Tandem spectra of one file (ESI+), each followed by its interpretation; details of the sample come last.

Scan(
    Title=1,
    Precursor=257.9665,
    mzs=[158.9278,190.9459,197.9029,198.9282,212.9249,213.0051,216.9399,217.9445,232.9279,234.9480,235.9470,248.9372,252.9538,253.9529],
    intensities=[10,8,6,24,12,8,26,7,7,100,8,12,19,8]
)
Reads as inorganic or metal-containing ion. Elutes at 375 s.

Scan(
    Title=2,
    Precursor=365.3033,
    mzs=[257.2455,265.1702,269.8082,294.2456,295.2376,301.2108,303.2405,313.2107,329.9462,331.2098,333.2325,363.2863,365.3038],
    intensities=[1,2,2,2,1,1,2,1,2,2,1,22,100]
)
Tentative formulas, best first: C23H41O3+ (score 0.19, explains 31%). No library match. Elutes at 593 s.

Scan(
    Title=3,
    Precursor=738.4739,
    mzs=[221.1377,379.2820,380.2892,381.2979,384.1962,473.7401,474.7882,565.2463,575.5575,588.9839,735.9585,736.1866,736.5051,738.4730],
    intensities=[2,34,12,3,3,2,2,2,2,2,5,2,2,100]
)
Tentative formulas, best first: C47H64NO6+ (score 0.10, explains 58%). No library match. Elutes at 563 s.

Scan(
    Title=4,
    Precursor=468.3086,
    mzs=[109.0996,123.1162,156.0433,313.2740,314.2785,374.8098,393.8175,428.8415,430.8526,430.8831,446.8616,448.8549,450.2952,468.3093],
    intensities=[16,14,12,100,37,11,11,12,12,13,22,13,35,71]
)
Precursor loses H2O to 450.2952. Tentative formulas, best first: C24H42N3O6+ (score 0.46, explains 41%). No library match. Elutes at 405 s.

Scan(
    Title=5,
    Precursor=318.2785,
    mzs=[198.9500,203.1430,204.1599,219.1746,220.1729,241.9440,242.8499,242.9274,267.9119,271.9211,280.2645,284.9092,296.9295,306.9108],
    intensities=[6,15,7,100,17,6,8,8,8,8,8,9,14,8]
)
Tentative formulas, best first: C21H36NO+ (score 0.10, explains 28%). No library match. Elutes at 299 s.

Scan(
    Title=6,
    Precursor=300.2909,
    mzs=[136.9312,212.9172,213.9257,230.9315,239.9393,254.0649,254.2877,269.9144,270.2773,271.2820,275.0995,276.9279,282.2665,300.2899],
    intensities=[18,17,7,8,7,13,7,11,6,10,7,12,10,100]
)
Best ion formula, uncertain: C18H38NO2+. A better scan would help confirm this. Elutes at 404 s.

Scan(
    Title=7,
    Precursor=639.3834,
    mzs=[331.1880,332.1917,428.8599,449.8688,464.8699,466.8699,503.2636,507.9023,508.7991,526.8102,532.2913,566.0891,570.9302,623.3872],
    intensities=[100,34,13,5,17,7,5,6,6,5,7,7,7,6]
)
Best ion formula, uncertain: C36H56NaO8+. A better scan would help confirm this. Elutes at 383 s.

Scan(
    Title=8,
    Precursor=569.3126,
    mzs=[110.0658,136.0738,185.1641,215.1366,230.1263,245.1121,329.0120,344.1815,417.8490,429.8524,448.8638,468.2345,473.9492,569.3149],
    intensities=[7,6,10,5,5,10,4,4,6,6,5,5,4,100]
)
Best ion formula, uncertain: C24H50NaO13+. Another ion of the same compound would help confirm this. Elutes at 210 s.

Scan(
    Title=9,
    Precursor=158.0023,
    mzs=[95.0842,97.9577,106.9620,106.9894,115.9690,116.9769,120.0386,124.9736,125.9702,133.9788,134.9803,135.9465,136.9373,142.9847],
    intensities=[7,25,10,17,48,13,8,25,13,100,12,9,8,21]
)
Reads as inorganic or metal-containing ion. Elutes at 99 s.

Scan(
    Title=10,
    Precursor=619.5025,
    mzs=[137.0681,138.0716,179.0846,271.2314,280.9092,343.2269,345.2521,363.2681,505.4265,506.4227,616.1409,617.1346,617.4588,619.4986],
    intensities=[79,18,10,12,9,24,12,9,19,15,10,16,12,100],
    ion=["C5H10N2NaO+","","","","","C17H31N2O5+","C19H34N2NaO2+","","","","","","","C35H68N2NaO5+ (precursor)"]
)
Likely formula C35H68N2O5 ([M+Na]+, ion C35H68N2NaO5+). Another ion of the same compound would help confirm this. Elutes at 715 s.

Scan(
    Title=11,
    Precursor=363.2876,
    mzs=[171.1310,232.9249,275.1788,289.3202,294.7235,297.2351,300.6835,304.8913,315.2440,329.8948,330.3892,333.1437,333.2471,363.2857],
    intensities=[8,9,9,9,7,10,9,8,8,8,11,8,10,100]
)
Best ion formula, uncertain: C21H40NaO3+. Another ion of the same compound would help confirm this. Elutes at 596 s.

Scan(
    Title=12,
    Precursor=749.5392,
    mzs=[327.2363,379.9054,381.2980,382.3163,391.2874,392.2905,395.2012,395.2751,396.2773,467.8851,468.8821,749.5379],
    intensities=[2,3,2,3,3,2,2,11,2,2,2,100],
    ion=["C22H31O2+","","C23H41O4+","","C24H39O4+","","","","","","","C40H78O10P+ (precursor)"]
)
Best ion formula, uncertain: C40H78O10P+. A better scan would help confirm this. Elutes at 603 s.

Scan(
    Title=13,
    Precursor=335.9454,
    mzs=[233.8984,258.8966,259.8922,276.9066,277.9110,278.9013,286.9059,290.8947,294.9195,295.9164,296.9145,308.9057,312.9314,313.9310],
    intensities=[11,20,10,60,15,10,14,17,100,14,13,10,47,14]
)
Reads as inorganic or metal-containing ion. Elutes at 291 s.

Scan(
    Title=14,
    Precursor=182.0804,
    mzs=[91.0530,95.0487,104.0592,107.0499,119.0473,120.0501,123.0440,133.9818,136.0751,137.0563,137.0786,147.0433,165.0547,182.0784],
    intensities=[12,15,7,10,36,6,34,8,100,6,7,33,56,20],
    ion=["C7H7+ benzyl/tropylium","C6H7O+ (loss of C3H5NO2)","","C7H7O+ hydroxybenzyl","","","C7H7O2+ (loss of C2H5NO)","","C8H10NO+ tyrosine immonium","","","C9H7O2+ (loss of H2O + NH3)","C9H9O3+ (loss of NH3)",""]
)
Likely Tyrosine, NC(Cc1ccc(O)cc1)C(=O)O (C9H11NO3, [M+H]+). Elutes at 28 s.
Possible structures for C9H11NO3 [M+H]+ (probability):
- 0.90 Tyrosine, NC(Cc1ccc(O)cc1)C(=O)O
- 0.10 not listed

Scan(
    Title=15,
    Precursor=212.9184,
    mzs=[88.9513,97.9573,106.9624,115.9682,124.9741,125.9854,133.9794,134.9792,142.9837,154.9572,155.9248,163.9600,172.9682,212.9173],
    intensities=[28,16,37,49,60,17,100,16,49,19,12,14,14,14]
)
Reads as inorganic or metal-containing ion. Elutes at 129 s.

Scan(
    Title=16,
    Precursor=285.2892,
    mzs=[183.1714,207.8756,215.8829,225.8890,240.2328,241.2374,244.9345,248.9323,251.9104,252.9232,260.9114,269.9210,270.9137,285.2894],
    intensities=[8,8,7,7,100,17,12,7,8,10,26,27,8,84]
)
Precursor loses C2H7N to 240.2328. Formula: undetermined. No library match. Elutes at 293 s.

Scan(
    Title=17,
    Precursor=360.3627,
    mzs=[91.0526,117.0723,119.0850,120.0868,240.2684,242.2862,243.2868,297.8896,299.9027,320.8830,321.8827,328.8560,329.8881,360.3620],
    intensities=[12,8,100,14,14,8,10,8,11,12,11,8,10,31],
    ion=["","","C9H11+","","C16H34N+","C16H36N+","","","","","","","","C25H46N+ (precursor)"]
)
Best ion formula, uncertain: C25H46N+. Elutes at 521 s.

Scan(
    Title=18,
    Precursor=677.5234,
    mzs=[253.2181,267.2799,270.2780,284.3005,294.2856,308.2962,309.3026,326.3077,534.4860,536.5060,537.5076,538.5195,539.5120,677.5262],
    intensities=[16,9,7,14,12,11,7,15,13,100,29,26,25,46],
    ion=["C16H29O2+","C17H35N2+","C17H36NO+","","","C20H38NO+","","C20H40NO2+","","C34H66NO3+","","C34H68NO3+","","C36H74N2O7P+ (precursor)"]
)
A weak lead: PE-Cer 34:1;O3, C36H73N2O7P, [M+H]+. Elutes at 656 s.

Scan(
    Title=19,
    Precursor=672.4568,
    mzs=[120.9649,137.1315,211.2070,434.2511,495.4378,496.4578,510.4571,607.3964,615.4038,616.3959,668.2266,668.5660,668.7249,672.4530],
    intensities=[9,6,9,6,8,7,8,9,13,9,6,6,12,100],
    ion=["","","C14H27O+","","","","","","C31H61NaO8P+ (loss of C3H7N)","C30H60NNaO8P+ (loss of C4H8)","","","","C34H68NNaO8P+ (precursor)"]
)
A weak lead: PE 29:0, C34H68NO8P, [M+Na]+. Elutes at 755 s.

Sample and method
MS platform: maXis
Study design: Subgingival and supragingival biofilms from adults with chronic periodontitis were sampled before and after a sodium hypochlorite or water rinse. Metabolite profiles were measured by LC-MS/MS and related to pocket depth and treatment over three visits.
Time: baseline (visit 1)
Method: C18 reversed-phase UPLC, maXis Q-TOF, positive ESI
Clinical group: chronic periodontitis
Title: Periodontitis
Repository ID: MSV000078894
